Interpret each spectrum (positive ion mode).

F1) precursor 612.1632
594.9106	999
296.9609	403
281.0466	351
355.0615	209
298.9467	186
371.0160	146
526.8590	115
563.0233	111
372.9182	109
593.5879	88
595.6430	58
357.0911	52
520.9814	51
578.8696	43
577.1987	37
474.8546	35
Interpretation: Reads as siloxane background ion. This scan alone may not settle the call. It comes off at 14.3 min.

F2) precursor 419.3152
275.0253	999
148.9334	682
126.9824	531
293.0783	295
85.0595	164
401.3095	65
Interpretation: Tentative composition C26H43O4+. This scan alone may not settle the call. Some main peaks are unassigned, so the spectrum may be mixed. It comes off at 14.6 min.

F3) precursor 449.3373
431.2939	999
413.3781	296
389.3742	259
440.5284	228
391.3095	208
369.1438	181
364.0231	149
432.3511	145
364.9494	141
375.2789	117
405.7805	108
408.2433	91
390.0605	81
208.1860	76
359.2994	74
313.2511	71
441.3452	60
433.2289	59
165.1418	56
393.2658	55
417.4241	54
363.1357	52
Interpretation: Tentative composition C26H45N2O4+. This scan alone may not settle the call. Some main peaks are unassigned, so the spectrum may be mixed. It comes off at 14.7 min.

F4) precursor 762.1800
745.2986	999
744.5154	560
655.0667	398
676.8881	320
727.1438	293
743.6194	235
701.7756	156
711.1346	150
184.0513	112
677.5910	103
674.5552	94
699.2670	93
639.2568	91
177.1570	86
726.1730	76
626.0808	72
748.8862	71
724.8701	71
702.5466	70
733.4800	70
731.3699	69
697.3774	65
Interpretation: Reads as siloxane background ion. This scan alone may not settle the call. It comes off at 14.8 min.

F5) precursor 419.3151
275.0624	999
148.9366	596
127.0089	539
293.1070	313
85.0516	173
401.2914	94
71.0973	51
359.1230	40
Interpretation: Tentative composition C26H43O4+. This scan alone may not settle the call. Some main peaks are unassigned, so the spectrum may be mixed. It comes off at 15.0 min.

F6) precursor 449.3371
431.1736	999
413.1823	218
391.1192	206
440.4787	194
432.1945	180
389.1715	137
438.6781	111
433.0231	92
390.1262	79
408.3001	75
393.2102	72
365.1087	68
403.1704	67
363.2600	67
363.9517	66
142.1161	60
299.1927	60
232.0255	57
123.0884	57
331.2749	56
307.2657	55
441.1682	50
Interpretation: Tentative composition C26H45N2O4+. This scan alone may not settle the call. Some main peaks are unassigned, so the spectrum may be mixed. It comes off at 15.1 min.

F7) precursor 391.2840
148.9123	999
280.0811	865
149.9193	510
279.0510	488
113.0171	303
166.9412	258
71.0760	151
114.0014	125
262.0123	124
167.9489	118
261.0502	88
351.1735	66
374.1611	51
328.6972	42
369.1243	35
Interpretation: Tentative composition C24H39O4+. This scan alone may not settle the call. Some main peaks are unassigned, so the spectrum may be mixed. It comes off at 15.1 min.

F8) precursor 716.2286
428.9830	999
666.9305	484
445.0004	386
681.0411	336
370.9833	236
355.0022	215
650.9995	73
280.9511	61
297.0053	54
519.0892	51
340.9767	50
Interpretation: Reads as siloxane background ion. This scan alone may not settle the call. It comes off at 15.1 min.

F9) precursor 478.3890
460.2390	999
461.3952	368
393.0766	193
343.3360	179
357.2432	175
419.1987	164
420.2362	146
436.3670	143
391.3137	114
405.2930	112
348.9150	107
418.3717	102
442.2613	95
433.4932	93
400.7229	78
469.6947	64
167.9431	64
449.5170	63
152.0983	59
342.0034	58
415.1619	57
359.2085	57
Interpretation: Tentative composition C29H52NO4+. Some main peaks are unassigned, so the spectrum may be mixed. It comes off at 15.2 min.

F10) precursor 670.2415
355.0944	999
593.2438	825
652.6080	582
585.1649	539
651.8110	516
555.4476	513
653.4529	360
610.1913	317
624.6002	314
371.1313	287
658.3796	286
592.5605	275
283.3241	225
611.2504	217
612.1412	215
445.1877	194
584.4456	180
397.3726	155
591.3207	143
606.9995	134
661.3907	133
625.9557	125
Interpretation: Reads as siloxane background ion. This scan alone may not settle the call. It comes off at 15.4 min.

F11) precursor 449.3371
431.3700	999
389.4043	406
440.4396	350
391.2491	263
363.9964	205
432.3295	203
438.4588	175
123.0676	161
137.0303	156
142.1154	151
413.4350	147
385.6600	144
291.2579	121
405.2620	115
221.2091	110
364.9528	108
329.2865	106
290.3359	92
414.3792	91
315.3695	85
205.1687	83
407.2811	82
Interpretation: Tentative composition C26H45N2O4+. This scan alone may not settle the call. Some main peaks are unassigned, so the spectrum may be mixed. It comes off at 15.4 min.

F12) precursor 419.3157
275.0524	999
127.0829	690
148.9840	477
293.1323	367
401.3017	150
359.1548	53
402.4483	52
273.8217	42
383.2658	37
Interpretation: Tentative composition C26H43O4+. This scan alone may not settle the call. Some main peaks are unassigned, so the spectrum may be mixed. It comes off at 15.6 min.

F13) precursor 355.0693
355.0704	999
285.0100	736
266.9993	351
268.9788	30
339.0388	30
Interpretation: Reads as siloxane background ion. It comes off at 15.8 min.

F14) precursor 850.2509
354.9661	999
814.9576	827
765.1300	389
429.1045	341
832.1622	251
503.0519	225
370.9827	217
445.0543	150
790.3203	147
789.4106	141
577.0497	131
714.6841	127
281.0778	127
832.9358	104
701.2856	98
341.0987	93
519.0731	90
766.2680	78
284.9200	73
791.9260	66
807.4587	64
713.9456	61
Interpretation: Reads as siloxane background ion. This scan alone may not settle the call. It comes off at 16.0 min.

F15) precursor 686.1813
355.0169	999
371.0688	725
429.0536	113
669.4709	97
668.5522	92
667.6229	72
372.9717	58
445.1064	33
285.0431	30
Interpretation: Reads as siloxane background ion. This scan alone may not settle the call. It comes off at 16.1 min.

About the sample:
Acquired on: LTQ Velos ETD
Run type: blank
Method: LC-MS/MS lipidomics, positive mode
Data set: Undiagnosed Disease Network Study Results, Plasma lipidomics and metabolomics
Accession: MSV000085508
